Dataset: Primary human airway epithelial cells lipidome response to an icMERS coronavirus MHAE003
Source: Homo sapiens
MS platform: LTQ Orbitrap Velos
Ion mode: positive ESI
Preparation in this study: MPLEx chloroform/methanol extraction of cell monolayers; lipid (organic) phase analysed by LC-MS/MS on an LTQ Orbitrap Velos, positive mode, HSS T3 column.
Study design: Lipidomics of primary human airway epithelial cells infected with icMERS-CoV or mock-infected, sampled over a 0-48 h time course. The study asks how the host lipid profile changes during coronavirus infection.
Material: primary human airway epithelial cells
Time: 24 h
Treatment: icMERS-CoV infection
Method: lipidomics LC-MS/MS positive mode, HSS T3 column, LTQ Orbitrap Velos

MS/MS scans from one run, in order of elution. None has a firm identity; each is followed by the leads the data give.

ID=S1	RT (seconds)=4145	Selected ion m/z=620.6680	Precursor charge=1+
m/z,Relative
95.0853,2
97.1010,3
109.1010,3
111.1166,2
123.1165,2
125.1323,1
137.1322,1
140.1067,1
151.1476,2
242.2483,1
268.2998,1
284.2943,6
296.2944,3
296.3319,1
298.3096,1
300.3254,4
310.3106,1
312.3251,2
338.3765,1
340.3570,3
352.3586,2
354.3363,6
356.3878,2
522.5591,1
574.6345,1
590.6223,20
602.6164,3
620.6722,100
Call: C42H86NO+; most likely C42H85NO as [M+H]+. No structure assigned. Confidence 0.96.
Possible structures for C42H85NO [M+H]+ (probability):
- dotetracontanamide, CCCCCCCCCCCCCCCCCCCCCCCCCCCCCCCCCCCCCCCCCC(N)=O, p=0.18
- N-tetracosyloctadecanamide, CCCCCCCCCCCCCCCCCCCCCCCCNC(=O)CCCCCCCCCCCCCCCCC, p=0.04
- N-icosyldocosanamide, CCCCCCCCCCCCCCCCCCCCCC(=O)NCCCCCCCCCCCCCCCCCCCC, p=0.03
- something else, p=0.75
Annotated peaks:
- 620.6722 C42H86NO+ precursor
- 590.6223 C40H80NO+ loss of C2H6
- 522.5591 C35H72NO+ loss of C7H14
- 356.3878 C23H50NO+
- 352.3586 C23H46NO+
- 340.3570 C22H46NO+
- 338.3765 C23H48N+
- 312.3251 C20H42NO+
- 300.3254 C19H42NO+
- 298.3096 C19H40NO+
- 296.3319 C20H42N+
- 296.2944 C19H38NO+
- 284.2943 C18H38NO+
- 151.1476 C11H19+
- 137.1322 C10H17+
- 125.1323 C9H17+
- 123.1165 C9H15+
- 111.1166 C8H15+
- 109.1010 C8H13+
- 97.1010 C7H13+
- 95.0853 C7H11+

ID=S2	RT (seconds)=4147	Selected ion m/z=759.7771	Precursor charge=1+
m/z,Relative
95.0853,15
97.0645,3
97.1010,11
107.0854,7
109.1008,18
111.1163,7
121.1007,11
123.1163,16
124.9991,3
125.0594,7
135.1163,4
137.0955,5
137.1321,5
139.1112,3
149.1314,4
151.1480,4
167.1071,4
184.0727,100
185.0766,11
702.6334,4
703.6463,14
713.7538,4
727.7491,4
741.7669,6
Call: Small ions: 123.1163 C9H15+, 121.1007 C9H13+, 111.1163 C8H15+, 109.1008 C8H13+, 107.0854 C8H11+, 97.1010 C7H13+, 95.0853 C7H11+.

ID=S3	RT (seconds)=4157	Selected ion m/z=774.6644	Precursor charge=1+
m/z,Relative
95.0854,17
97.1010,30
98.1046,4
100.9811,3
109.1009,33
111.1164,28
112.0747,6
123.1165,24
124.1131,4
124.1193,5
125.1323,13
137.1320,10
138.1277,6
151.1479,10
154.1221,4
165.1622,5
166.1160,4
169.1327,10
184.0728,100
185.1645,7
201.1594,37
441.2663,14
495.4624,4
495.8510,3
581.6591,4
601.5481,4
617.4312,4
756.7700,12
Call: Small ions: 151.1479 C11H19+, 138.1277 C9H16N+, 137.1320 C10H17+, 125.1323 C9H17+, 123.1165 C9H15+, 111.1164 C8H15+, 109.1009 C8H13+, 97.1010 C7H13+, 95.0854 C7H11+.

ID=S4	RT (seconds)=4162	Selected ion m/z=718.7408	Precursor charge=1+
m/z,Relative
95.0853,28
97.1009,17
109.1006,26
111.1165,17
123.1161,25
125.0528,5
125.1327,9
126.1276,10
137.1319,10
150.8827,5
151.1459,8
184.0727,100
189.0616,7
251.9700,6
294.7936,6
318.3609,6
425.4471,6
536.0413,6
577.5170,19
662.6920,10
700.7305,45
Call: Neutral losses: H2O to 700.7305. Small ions: 137.1319 C10H17+, 126.1276 C8H16N+, 125.1327 C9H17+, 123.1161 C9H15+, 111.1165 C8H15+, 109.1006 C8H13+, 97.1009 C7H13+, 95.0853 C7H11+.

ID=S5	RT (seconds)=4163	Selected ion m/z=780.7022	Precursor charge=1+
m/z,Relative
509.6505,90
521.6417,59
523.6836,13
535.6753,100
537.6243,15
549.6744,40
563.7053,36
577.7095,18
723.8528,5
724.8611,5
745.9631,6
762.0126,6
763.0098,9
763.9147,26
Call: The ion is C48H94NO6+. This scan alone may not settle the call.

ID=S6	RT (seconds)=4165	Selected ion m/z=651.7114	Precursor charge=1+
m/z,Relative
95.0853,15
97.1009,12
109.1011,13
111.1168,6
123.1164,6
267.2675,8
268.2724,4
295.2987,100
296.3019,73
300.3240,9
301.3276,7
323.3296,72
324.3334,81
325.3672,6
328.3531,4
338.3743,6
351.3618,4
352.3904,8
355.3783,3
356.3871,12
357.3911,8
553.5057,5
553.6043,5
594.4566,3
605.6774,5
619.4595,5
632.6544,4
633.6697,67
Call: Small ions: 123.1164 C9H15+, 111.1168 C8H15+, 109.1011 C8H13+, 97.1009 C7H13+, 95.0853 C7H11+.

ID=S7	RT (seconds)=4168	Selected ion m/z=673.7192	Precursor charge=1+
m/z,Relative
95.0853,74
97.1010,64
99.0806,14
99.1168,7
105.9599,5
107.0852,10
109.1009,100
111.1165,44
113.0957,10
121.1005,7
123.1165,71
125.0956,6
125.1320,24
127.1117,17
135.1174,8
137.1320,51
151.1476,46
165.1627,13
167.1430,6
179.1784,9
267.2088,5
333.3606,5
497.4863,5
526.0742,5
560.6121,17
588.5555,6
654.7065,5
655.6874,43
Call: Ranked ion formulas (unconfirmed): C47H93O+ 0.46. Small ions: 151.1476 C11H19+, 137.1320 C10H17+, 135.1174 C10H15+, 125.1320 C9H17+, 123.1165 C9H15+, 121.1005 C9H13+, 111.1165 C8H15+, 109.1009 C8H13+, 107.0852 C8H11+, 99.1168 C7H15+, 97.1010 C7H13+, 95.0853 C7H11+.

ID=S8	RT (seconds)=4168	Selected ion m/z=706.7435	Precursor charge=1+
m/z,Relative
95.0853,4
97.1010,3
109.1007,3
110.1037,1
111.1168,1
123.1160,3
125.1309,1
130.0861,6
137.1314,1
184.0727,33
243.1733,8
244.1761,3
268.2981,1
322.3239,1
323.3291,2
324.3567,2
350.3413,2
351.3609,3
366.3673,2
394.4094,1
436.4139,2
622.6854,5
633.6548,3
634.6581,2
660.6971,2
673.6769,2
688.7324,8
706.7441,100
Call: Neutral losses: H2O to 688.7324. Small ions: 123.1160 C9H15+, 109.1007 C8H13+, 97.1010 C7H13+, 95.0853 C7H11+.

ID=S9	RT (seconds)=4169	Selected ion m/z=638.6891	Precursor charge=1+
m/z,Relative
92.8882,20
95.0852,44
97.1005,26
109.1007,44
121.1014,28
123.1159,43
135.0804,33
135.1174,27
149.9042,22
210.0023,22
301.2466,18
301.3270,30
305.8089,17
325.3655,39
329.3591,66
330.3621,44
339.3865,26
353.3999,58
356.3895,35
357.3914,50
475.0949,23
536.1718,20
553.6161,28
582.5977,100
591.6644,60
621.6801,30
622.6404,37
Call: Small ions: 135.1174 C10H15+, 123.1159 C9H15+, 121.1014 C9H13+, 109.1007 C8H13+, 97.1005 C7H13+, 95.0852 C7H11+.

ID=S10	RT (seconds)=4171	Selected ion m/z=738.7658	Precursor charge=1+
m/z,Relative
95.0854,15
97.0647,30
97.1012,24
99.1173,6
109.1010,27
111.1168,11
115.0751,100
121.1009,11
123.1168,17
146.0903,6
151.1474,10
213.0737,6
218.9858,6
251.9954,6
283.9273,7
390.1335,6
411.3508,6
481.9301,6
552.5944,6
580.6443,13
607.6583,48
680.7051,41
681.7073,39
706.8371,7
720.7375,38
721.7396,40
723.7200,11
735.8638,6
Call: Neutral losses: NH3 to 721.7396. Small ions: 151.1474 C11H19+, 123.1168 C9H15+, 121.1009 C9H13+, 111.1168 C8H15+, 109.1010 C8H13+, 99.1173 C7H15+, 97.1012 C7H13+, 95.0854 C7H11+.

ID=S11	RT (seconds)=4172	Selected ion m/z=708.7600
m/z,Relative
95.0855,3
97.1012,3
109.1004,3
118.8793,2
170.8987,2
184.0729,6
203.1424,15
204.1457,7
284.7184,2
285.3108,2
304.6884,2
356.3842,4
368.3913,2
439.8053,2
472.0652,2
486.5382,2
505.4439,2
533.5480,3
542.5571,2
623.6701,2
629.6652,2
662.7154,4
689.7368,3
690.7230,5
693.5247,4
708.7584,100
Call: Small ions: 109.1004 C8H13+, 97.1012 C7H13+, 95.0855 C7H11+.

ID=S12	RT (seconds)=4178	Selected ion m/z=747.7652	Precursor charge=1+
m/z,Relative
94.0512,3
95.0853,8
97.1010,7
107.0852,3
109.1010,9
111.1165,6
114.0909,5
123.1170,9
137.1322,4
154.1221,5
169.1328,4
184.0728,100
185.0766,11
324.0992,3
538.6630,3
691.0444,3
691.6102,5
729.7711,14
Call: Small ions: 123.1170 C9H15+, 111.1165 C8H15+, 109.1010 C8H13+, 97.1010 C7H13+, 95.0853 C7H11+.

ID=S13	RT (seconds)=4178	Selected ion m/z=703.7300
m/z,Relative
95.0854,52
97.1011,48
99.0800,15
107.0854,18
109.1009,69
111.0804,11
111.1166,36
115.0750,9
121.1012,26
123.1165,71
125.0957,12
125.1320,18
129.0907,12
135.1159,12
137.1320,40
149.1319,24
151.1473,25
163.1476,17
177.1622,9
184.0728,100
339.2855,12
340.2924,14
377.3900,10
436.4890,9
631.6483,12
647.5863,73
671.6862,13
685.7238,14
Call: Neutral losses: H2O to 685.7238. Small ions: 163.1476 C12H19+, 151.1473 C11H19+, 149.1319 C11H17+, 137.1320 C10H17+, 135.1159 C10H15+, 125.1320 C9H17+, 123.1165 C9H15+, 121.1012 C9H13+, 111.1166 C8H15+, 109.1009 C8H13+, 107.0854 C8H11+, 97.1011 C7H13+, 95.0854 C7H11+.

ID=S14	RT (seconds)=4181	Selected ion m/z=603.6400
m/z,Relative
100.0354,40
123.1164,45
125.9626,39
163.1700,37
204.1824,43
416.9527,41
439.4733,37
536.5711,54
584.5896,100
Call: Ion formula probably C42H83O+. This scan alone may not settle the call.

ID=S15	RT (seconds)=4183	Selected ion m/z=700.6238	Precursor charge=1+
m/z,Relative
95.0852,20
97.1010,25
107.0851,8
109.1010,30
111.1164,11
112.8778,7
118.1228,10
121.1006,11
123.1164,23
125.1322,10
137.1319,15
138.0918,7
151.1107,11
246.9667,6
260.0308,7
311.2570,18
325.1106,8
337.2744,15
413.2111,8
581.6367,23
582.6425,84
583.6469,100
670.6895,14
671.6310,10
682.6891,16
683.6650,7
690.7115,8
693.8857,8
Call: Small ions: 138.0918 C8H12NO+, 137.1319 C10H17+, 125.1322 C9H17+, 123.1164 C9H15+, 121.1006 C9H13+, 118.1228 C6H16NO+, 111.1164 C8H15+, 109.1010 C8H13+, 107.0851 C8H11+, 97.1010 C7H13+, 95.0852 C7H11+.

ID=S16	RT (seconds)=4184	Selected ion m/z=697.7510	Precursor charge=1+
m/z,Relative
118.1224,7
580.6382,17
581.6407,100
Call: Likely inorganic or metal-containing ion. Confidence 0.80.

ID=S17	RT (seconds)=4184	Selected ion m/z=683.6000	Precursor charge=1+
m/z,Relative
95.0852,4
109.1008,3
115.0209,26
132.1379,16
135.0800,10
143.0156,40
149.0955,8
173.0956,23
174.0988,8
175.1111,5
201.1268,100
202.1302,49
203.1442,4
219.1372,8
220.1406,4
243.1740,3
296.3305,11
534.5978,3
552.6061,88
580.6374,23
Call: Tentatively octadecyl 3-(3-octadecoxy-3-oxopropyl)sulfanylpropanoate, CCCCCCCCCCCCCCCCCCOC(=O)CCSCCC(=O)OCCCCCCCCCCCCCCCCCC or a related isomer (C42H82O4S, [M+H]+). This scan alone may not settle the call. Confidence 0.50.
Possible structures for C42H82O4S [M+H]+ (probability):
- octadecyl 3-(3-octadecoxy-3-oxopropyl)sulfanylpropanoate, CCCCCCCCCCCCCCCCCCOC(=O)CCSCCC(=O)OCCCCCCCCCCCCCCCCCC, p=0.50
- something else, p=0.50
Annotated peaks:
- 219.1372 C14H19O2+
- 201.1268 C14H17O+
- 175.1111 C12H15O+
- 173.0956 C12H13O+
- 149.0955 C10H13O+
- 143.0156 C6H7O2S+
- 135.0800 C9H11O+
- 115.0209 C5H7OS+

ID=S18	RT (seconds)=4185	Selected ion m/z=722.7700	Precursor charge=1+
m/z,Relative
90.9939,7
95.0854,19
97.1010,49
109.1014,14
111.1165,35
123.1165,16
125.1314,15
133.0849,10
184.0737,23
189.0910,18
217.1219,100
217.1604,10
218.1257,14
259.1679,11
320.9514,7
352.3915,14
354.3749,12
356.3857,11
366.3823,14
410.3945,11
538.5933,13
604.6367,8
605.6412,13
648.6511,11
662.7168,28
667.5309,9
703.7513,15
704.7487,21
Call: Ion formula probably C48H100NO2+. Confidence 0.59.
Annotated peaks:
- 662.7168 C45H92NO+ loss of C3H8O
- 538.5933 C36H76NO+
- 356.3857 C23H50NO+
- 352.3915 C24H50N+
- 125.1314 C9H17+
- 123.1165 C9H15+
- 111.1165 C8H15+
- 109.1014 C8H13+
- 97.1010 C7H13+
- 95.0854 C7H11+

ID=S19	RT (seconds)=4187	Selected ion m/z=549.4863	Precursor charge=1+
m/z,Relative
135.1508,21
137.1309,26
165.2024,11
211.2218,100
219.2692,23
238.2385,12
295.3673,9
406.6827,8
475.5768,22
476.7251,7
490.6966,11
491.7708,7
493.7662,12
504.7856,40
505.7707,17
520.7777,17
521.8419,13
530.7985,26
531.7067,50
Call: The ion is C35H65O4+. This scan alone may not settle the call.
